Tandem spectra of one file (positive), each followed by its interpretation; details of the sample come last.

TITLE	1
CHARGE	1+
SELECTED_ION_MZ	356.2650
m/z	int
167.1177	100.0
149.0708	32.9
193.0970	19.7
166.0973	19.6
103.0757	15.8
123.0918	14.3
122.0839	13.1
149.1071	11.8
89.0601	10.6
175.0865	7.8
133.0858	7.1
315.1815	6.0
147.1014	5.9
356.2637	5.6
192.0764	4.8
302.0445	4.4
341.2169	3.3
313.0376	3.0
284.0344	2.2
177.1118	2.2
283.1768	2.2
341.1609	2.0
Low-mass fragments fit 89.0601 C4H9O2+. Retention time: 2.5 min.

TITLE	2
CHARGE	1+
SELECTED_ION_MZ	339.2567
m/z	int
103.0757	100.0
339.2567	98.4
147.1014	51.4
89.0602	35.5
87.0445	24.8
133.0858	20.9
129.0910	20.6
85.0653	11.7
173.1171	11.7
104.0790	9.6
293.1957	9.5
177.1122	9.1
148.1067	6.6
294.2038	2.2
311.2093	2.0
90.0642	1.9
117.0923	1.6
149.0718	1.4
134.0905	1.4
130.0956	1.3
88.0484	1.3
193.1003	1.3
Ion formula probably C16H36NO6+. What was isolated is the M+1 isotope of that ion. Estimated probability 0.57. Retention time: 3.0 min.

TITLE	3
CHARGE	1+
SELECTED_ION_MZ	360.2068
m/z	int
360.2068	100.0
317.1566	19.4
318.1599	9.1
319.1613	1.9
Ion formula probably C16H32NaO7+. What was isolated is the M+1 isotope of that ion. Estimated probability 0.63. Retention time: 3.1 min.

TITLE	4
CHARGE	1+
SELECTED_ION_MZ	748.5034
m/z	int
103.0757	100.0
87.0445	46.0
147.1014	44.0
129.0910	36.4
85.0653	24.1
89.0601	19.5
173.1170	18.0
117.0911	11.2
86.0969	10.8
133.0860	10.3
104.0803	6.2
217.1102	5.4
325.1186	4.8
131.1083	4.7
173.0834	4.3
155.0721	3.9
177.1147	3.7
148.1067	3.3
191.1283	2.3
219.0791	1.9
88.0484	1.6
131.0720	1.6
Low-mass fragments fit 89.0601 C4H9O2+, 87.0445 C4H7O2+, 86.0969 C5H12N+. Possible markers: 89.0601 (polyethylene glycol unit). Retention time: 4.2 min.

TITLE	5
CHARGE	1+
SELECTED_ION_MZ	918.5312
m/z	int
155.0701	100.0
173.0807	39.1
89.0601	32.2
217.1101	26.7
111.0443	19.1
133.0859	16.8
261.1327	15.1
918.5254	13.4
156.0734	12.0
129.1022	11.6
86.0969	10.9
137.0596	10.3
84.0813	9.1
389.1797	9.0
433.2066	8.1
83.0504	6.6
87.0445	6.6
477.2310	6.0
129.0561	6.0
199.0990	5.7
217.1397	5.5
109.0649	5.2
Low-mass fragments fit 89.0601 C4H9O2+, 87.0445 C4H7O2+, 86.0969 C5H12N+, 84.0813 C5H10N+. Possible markers: 89.0601 (polyethylene glycol unit). Retention time: 4.4 min.

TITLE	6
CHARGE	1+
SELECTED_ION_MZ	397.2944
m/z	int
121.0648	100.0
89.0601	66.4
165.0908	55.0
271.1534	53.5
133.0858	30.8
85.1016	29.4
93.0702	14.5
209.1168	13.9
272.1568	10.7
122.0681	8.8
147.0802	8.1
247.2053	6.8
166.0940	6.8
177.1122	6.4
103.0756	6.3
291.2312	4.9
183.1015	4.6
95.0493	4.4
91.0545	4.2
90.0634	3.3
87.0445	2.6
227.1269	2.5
Tentatively nonoxynol 4, CCCCCCCCCc1ccc(OCCOCCOCCOCCO)cc1 or a related isomer (C23H40O5, [M+H]+). Estimated probability 0.51. Retention time: 6.7 min.
Peak assignments: 85.1016: C6H13+ | 91.0545: C7H7+ | 93.0702: C7H9+ | 95.0493: C6H7O+ | 103.0756: C5H11O2+ | 121.0648: C8H9O+ | 147.0802: C10H11O+ | 165.0908: C10H13O2+ | 183.1015: C10H15O3+ | 209.1168: C12H17O3+ | 247.2053: C17H27O+ | 271.1534: C14H23O5+ | 291.2312: C19H31O2+
Possible structures for C23H40O5 [M+H]+ (probability): CCCCCCC(C)(C)c1ccc(OCCOCCOCCOCCO)cc1 0.25 | nonoxynol 4, CCCCCCCCCc1ccc(OCCOCCOCCOCCO)cc1 0.19 | something else 0.56

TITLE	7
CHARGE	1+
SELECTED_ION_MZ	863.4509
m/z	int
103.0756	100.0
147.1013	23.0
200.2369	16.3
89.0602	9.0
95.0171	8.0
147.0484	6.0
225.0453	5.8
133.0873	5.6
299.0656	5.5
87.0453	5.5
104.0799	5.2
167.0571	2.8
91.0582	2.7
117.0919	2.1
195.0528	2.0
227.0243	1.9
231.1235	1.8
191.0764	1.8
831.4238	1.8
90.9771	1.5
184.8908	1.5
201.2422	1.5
Low-mass fragments fit 89.0602 C4H9O2+, 87.0453 C4H7O2+. Retention time: 10.8 min.

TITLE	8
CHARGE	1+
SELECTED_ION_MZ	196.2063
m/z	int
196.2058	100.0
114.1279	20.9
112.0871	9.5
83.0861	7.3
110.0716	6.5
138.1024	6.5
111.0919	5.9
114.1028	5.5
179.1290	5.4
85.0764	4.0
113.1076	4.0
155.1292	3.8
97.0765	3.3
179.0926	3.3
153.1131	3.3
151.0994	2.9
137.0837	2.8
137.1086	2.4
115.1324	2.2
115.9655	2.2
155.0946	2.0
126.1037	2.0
Likely N,N-Dicyclohexylmethylamine, CN(C1CCCCC1)C1CCCCC1 or a close isomer (C13H25N, [M+H]+). Retention time: 10.8 min.

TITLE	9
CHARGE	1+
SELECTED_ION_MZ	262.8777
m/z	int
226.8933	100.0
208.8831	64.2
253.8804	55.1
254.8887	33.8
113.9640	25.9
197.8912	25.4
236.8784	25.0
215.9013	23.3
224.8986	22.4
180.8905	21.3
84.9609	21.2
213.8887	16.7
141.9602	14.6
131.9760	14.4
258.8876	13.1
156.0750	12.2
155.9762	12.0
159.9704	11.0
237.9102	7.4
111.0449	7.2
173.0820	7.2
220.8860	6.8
Likely inorganic or metal-containing ion. Estimated probability 0.80. Retention time: 11.1 min.

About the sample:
Species: Homo sapiens
Acquired on: Q Exactive
Preparation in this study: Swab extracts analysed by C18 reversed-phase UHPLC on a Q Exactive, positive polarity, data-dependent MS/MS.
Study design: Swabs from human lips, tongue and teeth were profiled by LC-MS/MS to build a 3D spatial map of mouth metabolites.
Material: mouth swab
Method: C18 RP-UHPLC, Q Exactive, positive mode
Study: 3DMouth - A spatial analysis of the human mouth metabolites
Keywords: Human, Swab, Mouth, Teeth
Accession: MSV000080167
